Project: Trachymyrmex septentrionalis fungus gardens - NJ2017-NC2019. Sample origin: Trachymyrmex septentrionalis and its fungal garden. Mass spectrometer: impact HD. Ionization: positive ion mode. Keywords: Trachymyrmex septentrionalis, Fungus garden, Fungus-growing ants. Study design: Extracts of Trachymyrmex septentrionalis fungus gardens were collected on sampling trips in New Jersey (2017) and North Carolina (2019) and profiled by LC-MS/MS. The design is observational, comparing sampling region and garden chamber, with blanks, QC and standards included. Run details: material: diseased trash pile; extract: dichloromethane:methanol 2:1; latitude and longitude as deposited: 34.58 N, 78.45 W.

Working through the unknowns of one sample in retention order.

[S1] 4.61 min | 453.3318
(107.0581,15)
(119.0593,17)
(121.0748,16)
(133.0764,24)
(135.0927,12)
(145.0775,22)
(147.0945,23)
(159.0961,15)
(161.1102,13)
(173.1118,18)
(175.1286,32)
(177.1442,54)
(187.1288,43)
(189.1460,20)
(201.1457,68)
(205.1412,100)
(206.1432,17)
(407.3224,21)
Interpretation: By mass alone: 133.0764 C8H9N2+.

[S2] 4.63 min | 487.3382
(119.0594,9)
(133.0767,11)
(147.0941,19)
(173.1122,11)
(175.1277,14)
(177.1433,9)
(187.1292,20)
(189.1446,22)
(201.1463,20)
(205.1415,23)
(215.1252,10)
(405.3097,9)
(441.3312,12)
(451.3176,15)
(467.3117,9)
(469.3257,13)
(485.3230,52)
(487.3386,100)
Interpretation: Losses from the precursor: H2O to 469.3257, CH2O2 to 441.3312.

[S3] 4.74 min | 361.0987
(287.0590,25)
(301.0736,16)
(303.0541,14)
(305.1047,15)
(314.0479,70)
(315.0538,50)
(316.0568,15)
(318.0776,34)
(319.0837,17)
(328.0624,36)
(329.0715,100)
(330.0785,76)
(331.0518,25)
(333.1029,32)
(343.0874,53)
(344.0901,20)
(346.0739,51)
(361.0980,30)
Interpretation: Losses from the precursor: H2O to 343.0874, CO to 333.1029, CH4O to 329.0715.

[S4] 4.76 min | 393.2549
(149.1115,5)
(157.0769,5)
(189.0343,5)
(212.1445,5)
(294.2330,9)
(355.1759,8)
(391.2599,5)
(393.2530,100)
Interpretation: Best ion formula, uncertain: C25H33N2O2+. This scan alone may not settle the call.

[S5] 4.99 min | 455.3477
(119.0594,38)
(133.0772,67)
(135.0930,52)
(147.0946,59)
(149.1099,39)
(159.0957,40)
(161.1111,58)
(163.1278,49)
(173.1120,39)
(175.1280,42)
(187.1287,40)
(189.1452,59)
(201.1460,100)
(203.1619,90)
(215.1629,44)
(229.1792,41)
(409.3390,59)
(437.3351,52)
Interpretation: Losses from the precursor: H2O to 437.3351.

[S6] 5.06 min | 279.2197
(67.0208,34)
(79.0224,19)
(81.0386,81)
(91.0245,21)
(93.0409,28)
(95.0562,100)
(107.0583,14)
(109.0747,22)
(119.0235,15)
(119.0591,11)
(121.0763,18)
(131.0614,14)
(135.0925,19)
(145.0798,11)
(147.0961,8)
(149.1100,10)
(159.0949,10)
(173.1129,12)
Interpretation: By mass alone: 121.0763 C7H9N2+.

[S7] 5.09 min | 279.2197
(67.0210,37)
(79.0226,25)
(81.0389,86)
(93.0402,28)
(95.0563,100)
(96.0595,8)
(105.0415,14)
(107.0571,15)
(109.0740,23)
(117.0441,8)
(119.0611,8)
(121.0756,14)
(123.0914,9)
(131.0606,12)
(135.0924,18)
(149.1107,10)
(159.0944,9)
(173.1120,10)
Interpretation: By mass alone: 123.0914 C7H11N2+.

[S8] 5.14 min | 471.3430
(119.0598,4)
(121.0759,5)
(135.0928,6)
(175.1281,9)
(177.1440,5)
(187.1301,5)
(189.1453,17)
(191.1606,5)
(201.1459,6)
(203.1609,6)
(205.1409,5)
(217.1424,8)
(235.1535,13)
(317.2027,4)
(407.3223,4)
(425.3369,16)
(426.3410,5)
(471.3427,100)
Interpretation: Losses from the precursor: CH2O2 to 425.3369. By mass alone: 121.0759 C7H9N2+.

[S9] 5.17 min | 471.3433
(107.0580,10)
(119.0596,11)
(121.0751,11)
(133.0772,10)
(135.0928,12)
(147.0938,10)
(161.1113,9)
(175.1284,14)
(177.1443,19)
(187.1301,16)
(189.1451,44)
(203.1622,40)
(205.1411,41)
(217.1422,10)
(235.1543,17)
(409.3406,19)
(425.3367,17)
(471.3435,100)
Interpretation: Losses from the precursor: CH2O2 to 425.3367.

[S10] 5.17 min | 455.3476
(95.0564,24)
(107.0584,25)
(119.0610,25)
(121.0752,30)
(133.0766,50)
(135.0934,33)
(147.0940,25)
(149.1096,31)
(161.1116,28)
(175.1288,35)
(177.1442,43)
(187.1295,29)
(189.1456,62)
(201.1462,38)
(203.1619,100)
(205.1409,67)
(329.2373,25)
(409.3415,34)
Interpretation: Losses from the precursor: CH2O2 to 409.3415.

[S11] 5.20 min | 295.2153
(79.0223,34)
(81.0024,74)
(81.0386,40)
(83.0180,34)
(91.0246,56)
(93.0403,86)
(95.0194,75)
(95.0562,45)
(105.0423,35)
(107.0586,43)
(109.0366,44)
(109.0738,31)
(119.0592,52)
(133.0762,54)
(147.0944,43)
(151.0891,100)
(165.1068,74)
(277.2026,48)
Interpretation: By mass alone: 133.0762 C8H9N2+.

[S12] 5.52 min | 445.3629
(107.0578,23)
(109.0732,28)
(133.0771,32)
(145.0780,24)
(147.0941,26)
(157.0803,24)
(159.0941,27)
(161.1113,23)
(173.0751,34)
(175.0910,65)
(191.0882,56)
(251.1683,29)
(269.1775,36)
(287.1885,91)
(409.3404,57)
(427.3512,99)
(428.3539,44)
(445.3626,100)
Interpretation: Losses from the precursor: H2O to 427.3512, 2 H2O to 409.3404.

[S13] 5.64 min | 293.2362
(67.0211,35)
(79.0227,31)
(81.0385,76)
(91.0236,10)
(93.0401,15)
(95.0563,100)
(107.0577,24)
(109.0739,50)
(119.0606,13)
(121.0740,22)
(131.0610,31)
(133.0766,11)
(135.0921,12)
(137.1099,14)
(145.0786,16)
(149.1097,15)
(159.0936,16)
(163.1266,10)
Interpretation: No annotation.

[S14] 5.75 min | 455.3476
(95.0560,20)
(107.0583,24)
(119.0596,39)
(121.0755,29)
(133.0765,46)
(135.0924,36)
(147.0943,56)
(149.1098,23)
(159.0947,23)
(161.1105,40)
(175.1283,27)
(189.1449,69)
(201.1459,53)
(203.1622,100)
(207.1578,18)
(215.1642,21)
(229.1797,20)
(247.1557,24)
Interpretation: By mass alone: 133.0765 C8H9N2+.

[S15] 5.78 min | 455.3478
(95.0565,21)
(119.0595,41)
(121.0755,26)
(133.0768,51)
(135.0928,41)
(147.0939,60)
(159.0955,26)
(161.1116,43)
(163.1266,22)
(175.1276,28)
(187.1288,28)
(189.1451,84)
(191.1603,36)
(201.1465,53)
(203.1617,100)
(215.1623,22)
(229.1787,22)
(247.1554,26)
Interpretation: No confident match or formula.

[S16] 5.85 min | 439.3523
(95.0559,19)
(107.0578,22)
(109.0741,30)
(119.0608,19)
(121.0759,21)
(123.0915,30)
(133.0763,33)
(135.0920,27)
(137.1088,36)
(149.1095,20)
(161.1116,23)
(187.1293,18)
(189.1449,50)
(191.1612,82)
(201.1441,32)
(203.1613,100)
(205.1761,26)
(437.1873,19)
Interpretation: By mass alone: 135.0920 C8H11N2+, 133.0763 C8H9N2+, 123.0915 C7H11N2+, 121.0759 C7H9N2+, 119.0608 C7H7N2+.

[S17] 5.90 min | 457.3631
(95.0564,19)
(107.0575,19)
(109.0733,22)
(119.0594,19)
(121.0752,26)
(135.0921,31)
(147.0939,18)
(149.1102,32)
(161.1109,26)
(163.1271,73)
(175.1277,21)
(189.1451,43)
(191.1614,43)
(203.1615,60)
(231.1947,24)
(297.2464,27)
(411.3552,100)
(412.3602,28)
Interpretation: By mass alone: 135.0921 C8H11N2+.

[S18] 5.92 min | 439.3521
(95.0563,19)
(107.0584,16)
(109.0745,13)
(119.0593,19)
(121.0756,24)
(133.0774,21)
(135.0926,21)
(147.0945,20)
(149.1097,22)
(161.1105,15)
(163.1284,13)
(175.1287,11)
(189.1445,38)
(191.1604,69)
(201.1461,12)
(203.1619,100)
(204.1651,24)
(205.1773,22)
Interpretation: By mass alone: 121.0756 C7H9N2+.

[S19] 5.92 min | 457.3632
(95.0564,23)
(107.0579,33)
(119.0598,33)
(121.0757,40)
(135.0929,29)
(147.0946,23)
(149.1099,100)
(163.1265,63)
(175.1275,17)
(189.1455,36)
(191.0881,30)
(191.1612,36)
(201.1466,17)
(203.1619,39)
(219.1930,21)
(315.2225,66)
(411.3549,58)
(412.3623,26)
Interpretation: By mass alone: 121.0757 C7H9N2+.

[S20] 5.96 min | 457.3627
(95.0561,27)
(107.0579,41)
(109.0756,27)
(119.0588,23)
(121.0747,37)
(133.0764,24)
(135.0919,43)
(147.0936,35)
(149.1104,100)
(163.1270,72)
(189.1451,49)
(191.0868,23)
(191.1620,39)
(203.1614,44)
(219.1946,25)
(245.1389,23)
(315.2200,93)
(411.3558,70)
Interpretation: Losses from the precursor: CH2O2 to 411.3558. By mass alone: 135.0919 C8H11N2+, 133.0764 C8H9N2+, 109.0756 C6H9N2+.

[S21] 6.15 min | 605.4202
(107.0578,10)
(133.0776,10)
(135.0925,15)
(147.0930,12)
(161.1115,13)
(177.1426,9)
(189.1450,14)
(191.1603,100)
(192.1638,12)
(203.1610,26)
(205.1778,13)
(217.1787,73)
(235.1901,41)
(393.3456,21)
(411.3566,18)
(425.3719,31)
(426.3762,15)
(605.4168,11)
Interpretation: No annotation.

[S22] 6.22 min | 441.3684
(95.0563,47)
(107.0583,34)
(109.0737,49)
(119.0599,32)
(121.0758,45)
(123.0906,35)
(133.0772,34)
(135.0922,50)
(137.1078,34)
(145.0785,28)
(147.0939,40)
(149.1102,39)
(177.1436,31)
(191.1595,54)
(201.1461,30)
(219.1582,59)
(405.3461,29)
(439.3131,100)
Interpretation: Losses from the precursor: 2 H2O to 405.3461. By mass alone: 137.1078 C8H13N2+, 121.0758 C7H9N2+, 119.0599 C7H7N2+.

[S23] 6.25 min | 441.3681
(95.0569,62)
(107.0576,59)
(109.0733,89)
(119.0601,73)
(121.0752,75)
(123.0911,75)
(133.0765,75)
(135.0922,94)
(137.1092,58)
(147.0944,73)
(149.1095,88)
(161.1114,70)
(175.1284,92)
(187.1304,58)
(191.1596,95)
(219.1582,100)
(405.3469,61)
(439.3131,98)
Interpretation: Losses from the precursor: 2 H2O to 405.3469. By mass alone: 119.0601 C7H7N2+.

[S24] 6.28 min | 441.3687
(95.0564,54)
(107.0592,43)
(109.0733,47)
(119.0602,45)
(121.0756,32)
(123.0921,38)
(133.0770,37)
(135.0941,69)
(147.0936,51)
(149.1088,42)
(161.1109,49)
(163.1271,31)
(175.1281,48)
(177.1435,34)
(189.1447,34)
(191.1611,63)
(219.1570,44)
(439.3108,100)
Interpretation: By mass alone: 123.0921 C7H11N2+, 121.0756 C7H9N2+, 119.0602 C7H7N2+.

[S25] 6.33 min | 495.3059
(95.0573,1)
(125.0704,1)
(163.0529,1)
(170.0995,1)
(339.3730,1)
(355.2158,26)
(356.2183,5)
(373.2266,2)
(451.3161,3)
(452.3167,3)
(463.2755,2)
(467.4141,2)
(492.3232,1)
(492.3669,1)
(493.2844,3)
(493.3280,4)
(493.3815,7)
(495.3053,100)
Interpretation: Losses from the precursor: CO2 to 451.3161.
